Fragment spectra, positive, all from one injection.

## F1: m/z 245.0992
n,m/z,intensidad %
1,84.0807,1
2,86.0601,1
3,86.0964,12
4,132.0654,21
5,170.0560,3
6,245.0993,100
Fragments with one fitting formula: 170.0560 C6H8N3O3+, 86.0964 C5H12N+, 86.0601 C4H8NO+. Retention 126 s.

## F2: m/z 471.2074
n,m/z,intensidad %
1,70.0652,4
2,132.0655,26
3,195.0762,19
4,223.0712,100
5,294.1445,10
Fragments with one fitting formula: 132.0655 C5H10NO3+. Tentative formulas, best first: C20H31N4O9+ (100% of fragment height). Retention 126 s.

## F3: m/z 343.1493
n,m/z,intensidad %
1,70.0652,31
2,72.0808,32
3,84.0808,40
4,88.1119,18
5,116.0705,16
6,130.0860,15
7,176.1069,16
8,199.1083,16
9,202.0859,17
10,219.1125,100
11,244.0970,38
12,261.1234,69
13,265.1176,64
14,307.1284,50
C15H23N2O7+; most likely C15H22N2O7 as [M+H]+. No structure assigned. (p = 0.89). Retention 127 s.
Assigned peaks: m/z 307.1284 C15H19N2O5+ loss of 2 H2O | m/z 265.1176 C13H17N2O4+ loss of C2H6O3 | m/z 261.1234 C14H17N2O3+ loss of CH6O4 | m/z 244.0970 C14H14NO3+ loss of CH9NO4 | m/z 219.1125 C12H15N2O2+ | m/z 202.0859 C12H12NO2+ | m/z 199.1083 C9H15N2O3+ | m/z 176.1069 C11H14NO+ | m/z 130.0860 C6H12NO2+ | m/z 116.0705 C5H10NO2+ | m/z 88.1119 C5H14N+ | m/z 84.0808 C5H10N+ | m/z 72.0808 C4H10N+ | m/z 70.0652 C4H8N+

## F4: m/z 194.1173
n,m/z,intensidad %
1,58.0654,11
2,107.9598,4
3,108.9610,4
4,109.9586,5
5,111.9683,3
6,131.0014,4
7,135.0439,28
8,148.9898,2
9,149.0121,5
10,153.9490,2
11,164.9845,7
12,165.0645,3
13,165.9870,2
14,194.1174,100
Tentative composition C11H16NO2+. (p = 0.64). Retention 128 s.
Assigned peaks: m/z 194.1174 precursor | m/z 135.0439 C8H7O2+ loss of C3H9N | m/z 58.0654 C3H8N+
Candidates for C11H16NO2 [M]+, with the chance of each: (4-carboxyphenyl)methyl-trimethylazanium, C[N+](C)(C)Cc1ccc(C(=O)O)cc1: 0.30 | (3-carboxyphenyl)methyl-trimethylazanium, C[N+](C)(C)Cc1cccc(C(=O)O)c1: 0.20 | something else: 0.50

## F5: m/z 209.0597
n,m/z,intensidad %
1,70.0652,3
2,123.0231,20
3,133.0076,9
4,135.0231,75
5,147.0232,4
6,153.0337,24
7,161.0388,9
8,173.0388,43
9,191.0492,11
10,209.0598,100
Mass differences fit H2O to 191.0492, 2 H2O to 173.0388. Retention 129 s.

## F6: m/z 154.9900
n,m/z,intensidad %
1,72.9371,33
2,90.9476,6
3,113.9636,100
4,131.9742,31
Likely inorganic or metal-containing ion. (p = 0.80). Retention 129 s.

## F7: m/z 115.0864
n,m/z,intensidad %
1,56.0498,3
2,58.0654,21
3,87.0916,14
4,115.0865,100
[M+H]+ of C5H10N2O; best candidate, uncertain: 1,3-Dimethyl-2-imidazolidinone, CN1CCN(C)C1=O. (p = 0.68). Retention 130 s.
Assigned peaks: m/z 115.0865 precursor | m/z 87.0916 C4H11N2+ loss of CO | m/z 58.0654 C3H8N+ loss of C2H3NO | m/z 56.0498 C3H6N+ loss of C2H5NO
Candidates for C5H10N2O [M+H]+, with the chance of each: 1,3-Dimethyl-2-imidazolidinone, CN1CCN(C)C1=O: 0.68 | 1-methylpiperazin-2-one, CN1CCNCC1=O: 0.07 | something else: 0.25

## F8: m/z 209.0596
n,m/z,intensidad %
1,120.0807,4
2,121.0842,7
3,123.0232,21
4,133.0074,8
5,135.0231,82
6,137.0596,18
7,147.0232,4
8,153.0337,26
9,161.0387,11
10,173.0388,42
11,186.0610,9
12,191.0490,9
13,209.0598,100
Mass differences fit H2O to 191.0490, 2 H2O to 173.0388. Tentative formulas, best first: C14H9O2+ (65% of fragment height). Retention 134 s.

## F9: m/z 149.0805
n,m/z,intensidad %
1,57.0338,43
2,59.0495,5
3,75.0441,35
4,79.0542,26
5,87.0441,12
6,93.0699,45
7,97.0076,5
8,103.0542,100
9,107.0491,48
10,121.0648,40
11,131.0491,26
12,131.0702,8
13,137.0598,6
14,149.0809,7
Tentative composition C6H13O4+. Much of the strong signal is not assigned to this ion. Retention 134 s.

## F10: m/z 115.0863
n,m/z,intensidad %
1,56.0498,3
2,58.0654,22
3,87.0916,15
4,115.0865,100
[M+H]+ of C5H10N2O; best candidate, uncertain: 1,3-Dimethyl-2-imidazolidinone, CN1CCN(C)C1=O. (p = 0.68). Retention 135 s.
Assigned peaks: m/z 115.0865 precursor | m/z 87.0916 C4H11N2+ loss of CO | m/z 58.0654 C3H8N+ loss of C2H3NO | m/z 56.0498 C3H6N+ loss of C2H5NO
Candidates for C5H10N2O [M+H]+, with the chance of each: 1,3-Dimethyl-2-imidazolidinone, CN1CCN(C)C1=O: 0.68 | 1-methylpiperazin-2-one, CN1CCNCC1=O: 0.07 | something else: 0.25

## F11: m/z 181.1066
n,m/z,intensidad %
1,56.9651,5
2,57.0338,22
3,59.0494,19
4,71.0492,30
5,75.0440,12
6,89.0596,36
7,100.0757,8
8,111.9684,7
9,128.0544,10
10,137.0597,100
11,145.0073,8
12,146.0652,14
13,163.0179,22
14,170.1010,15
C7H17O5+; most likely C7H16O5 as [M+H]+. No structure assigned. Much of the strong signal is not assigned to this ion. Retention 136 s.

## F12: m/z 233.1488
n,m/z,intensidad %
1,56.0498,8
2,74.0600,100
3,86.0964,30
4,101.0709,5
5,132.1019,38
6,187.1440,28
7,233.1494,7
C10H21N2O4+; most likely C10H20N2O4 as [M+H]+. No structure assigned. Likely class: Carboxylic acids and derivatives. (p = 0.98). Retention 138 s.
Assigned peaks: m/z 233.1494 precursor | m/z 187.1440 C9H19N2O2+ loss of CH2O2 | m/z 132.1019 C6H14NO2+ | m/z 101.0709 C4H9N2O+ | m/z 86.0964 C5H12N+ | m/z 74.0600 C3H8NO+ | m/z 56.0498 C3H6N+
Candidates for C10H20N2O4 [M+H]+, with the chance of each: Threonylleucine, CC(C)CC(NC(=O)C(N)C(C)O)C(=O)O: 0.30 | Thr-Ile, CCC(C)C(NC(=O)C(N)C(C)O)C(=O)O: 0.10 | something else: 0.60

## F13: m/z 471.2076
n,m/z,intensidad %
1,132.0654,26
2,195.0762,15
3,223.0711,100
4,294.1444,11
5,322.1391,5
Fragments with one fitting formula: 132.0654 C5H10NO3+. Tentative formulas, best first: C20H31N4O9+ (100% of fragment height). Retention 140 s.

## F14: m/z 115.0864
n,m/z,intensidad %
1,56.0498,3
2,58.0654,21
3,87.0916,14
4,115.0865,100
[M+H]+ of C5H10N2O; best candidate, uncertain: 1,3-Dimethyl-2-imidazolidinone, CN1CCN(C)C1=O. (p = 0.68). Retention 141 s.
Assigned peaks: m/z 115.0865 precursor | m/z 87.0916 C4H11N2+ loss of CO | m/z 58.0654 C3H8N+ loss of C2H3NO | m/z 56.0498 C3H6N+ loss of C2H5NO
Candidates for C5H10N2O [M+H]+, with the chance of each: 1,3-Dimethyl-2-imidazolidinone, CN1CCN(C)C1=O: 0.68 | 1-methylpiperazin-2-one, CN1CCNCC1=O: 0.07 | something else: 0.25

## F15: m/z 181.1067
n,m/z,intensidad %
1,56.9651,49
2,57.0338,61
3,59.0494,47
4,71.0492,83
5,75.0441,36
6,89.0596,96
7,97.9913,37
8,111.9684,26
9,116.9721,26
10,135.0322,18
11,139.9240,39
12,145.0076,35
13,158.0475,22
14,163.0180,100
C7H17O5+; most likely C7H16O5 as [M+H]+. No structure assigned. Retention 143 s.

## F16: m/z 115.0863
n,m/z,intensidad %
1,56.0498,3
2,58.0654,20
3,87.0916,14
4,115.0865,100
[M+H]+ of C5H10N2O; best candidate, uncertain: 1,3-Dimethyl-2-imidazolidinone, CN1CCN(C)C1=O. (p = 0.68). Retention 146 s.
Assigned peaks: m/z 115.0865 precursor | m/z 87.0916 C4H11N2+ loss of CO | m/z 58.0654 C3H8N+ loss of C2H3NO | m/z 56.0498 C3H6N+ loss of C2H5NO
Candidates for C5H10N2O [M+H]+, with the chance of each: 1,3-Dimethyl-2-imidazolidinone, CN1CCN(C)C1=O: 0.68 | 1-methylpiperazin-2-one, CN1CCNCC1=O: 0.07 | something else: 0.25

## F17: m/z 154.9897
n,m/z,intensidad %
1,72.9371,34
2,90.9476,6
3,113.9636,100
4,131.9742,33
Likely inorganic or metal-containing ion. (p = 0.80). Retention 146 s.

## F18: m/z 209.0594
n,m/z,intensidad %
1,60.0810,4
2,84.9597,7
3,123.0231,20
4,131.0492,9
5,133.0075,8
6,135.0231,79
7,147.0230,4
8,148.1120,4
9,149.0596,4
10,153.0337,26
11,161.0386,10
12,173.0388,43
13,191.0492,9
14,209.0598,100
Mass differences fit H2O to 191.0492, 2 H2O to 173.0388. Tentative formulas, best first: C14H9O2+ (71% of fragment height). Retention 148 s.

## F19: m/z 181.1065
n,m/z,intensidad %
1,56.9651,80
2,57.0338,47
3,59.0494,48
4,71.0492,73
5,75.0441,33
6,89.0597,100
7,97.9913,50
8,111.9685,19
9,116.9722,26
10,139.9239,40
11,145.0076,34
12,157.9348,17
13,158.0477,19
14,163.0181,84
C7H17O5+; most likely C7H16O5 as [M+H]+. No structure assigned. Much of the strong signal is not assigned to this ion. Retention 149 s.

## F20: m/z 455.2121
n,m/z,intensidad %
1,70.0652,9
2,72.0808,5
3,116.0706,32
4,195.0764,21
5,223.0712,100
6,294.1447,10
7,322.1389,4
Tentative composition C20H31N4O8+. Another ion of the same compound would help confirm this. (p = 0.82). Retention 150 s.
Assigned peaks: m/z 322.1389 C15H20N3O5+ | m/z 294.1447 C14H20N3O4+ | m/z 223.0712 C10H11N2O4+ | m/z 195.0764 C9H11N2O3+ | m/z 116.0706 C5H10NO2+ | m/z 72.0808 C4H10N+ | m/z 70.0652 C4H8N+

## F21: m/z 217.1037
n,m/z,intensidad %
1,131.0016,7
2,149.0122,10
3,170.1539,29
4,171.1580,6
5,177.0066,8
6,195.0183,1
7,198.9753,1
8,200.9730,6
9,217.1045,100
Ion formula C8H18NaO5+; adduct and structure open. Another ion of the same compound would help confirm this. Retention 151 s.

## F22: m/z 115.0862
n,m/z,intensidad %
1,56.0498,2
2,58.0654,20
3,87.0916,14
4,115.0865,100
[M+H]+ of C5H10N2O; best candidate, uncertain: 1,3-Dimethyl-2-imidazolidinone, CN1CCN(C)C1=O. (p = 0.68). Retention 152 s.
Assigned peaks: m/z 115.0865 precursor | m/z 87.0916 C4H11N2+ loss of CO | m/z 58.0654 C3H8N+ loss of C2H3NO | m/z 56.0498 C3H6N+ loss of C2H5NO
Candidates for C5H10N2O [M+H]+, with the chance of each: 1,3-Dimethyl-2-imidazolidinone, CN1CCN(C)C1=O: 0.68 | 1-methylpiperazin-2-one, CN1CCNCC1=O: 0.07 | something else: 0.25

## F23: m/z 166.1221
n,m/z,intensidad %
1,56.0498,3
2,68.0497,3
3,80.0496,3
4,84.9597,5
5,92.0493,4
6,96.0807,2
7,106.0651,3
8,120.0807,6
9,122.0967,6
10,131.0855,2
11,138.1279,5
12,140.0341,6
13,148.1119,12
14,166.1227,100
Tentative composition C10H16NO+. (p = 0.86). Retention 152 s.
Assigned peaks: m/z 166.1227 precursor | m/z 148.1119 C10H14N+ loss of H2O | m/z 138.1279 C9H16N+ loss of CO | m/z 131.0855 C10H11+ loss of H2O + NH3 | m/z 122.0967 C8H12N+ loss of C2H4O | m/z 120.0807 C8H10N+ loss of C2H6O | m/z 106.0651 C7H8N+ loss of C3H8O | m/z 96.0807 C6H10N+ loss of C4H6O | m/z 92.0493 C6H6N+ loss of C4H10O | m/z 80.0496 C5H6N+ loss of C5H10O | m/z 68.0497 C4H6N+ loss of C6H10O | m/z 56.0498 C3H6N+

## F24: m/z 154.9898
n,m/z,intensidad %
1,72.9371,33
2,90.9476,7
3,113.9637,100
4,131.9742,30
Likely inorganic or metal-containing ion. (p = 0.80). Retention 153 s.

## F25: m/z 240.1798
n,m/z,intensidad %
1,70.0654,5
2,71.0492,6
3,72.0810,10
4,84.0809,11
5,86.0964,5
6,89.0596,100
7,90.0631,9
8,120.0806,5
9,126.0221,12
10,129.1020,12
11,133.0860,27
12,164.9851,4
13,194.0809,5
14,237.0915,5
Tentative composition C10H26NO5+. (p = 0.66). Retention 154 s.
Assigned peaks: m/z 89.0596 C4H9O2+ | m/z 71.0492 C4H7O+
Candidates for C10H22O5 [M+NH4]+, with the chance of each: 3,6,9,12-Tetraoxatetradecan-1-ol, CCOCCOCCOCCOCCO: 0.48 | something else: 0.52

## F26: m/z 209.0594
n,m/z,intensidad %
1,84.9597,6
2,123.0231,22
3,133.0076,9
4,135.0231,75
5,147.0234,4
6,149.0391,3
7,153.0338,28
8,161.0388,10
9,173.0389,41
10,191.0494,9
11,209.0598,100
Tentative composition C14H9O2+. This scan alone may not settle the call. (p = 0.62). Retention 154 s.

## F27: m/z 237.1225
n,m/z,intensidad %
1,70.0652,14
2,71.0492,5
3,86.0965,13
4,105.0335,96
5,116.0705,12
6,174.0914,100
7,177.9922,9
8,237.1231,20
[M+H]+ of C12H16N2O3; best candidate, uncertain: n5-benzoylornithine, NC(CCCNC(=O)c1ccccc1)C(=O)O. Likely class: Carboxylic acids and derivatives. (p = 0.64). Retention 154 s.
Assigned peaks: m/z 237.1231 precursor | m/z 174.0914 C11H12NO+ loss of CH5NO2 | m/z 116.0705 C5H10NO2+ | m/z 105.0335 C7H5O+ | m/z 86.0965 C5H12N+ | m/z 71.0492 C4H7O+ | m/z 70.0652 C4H8N+
Candidates for C12H16N2O3 [M+H]+, with the chance of each: n5-benzoylornithine, NC(CCCNC(=O)c1ccccc1)C(=O)O: 0.64 | 5-amino-2-benzamidopentanoic acid, NCCCC(NC(=O)c1ccccc1)C(=O)O: 0.07 | something else: 0.29

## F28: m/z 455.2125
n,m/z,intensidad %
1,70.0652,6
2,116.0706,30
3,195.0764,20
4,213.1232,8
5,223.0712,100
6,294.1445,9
Fragments with one fitting formula: 116.0706 C5H10NO2+, 70.0652 C4H8N+. Tentative formulas, best first: C20H31N4O8+ (97% of fragment height). Retention 155 s.

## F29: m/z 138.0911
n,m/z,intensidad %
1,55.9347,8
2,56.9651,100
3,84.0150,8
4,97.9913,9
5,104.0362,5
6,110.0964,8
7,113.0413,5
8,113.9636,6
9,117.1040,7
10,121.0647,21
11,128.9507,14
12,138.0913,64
Ion formula C8H12NO+; adduct and structure open. This scan alone may not settle the call. Much of the strong signal is not assigned to this ion. Retention 157 s.

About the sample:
Source: Panthera tigris
Instrument: Q Exactive
Material: feces
Method: LC-MS/MS, Q Exactive, DDA
Extract: 50% methanol
Study: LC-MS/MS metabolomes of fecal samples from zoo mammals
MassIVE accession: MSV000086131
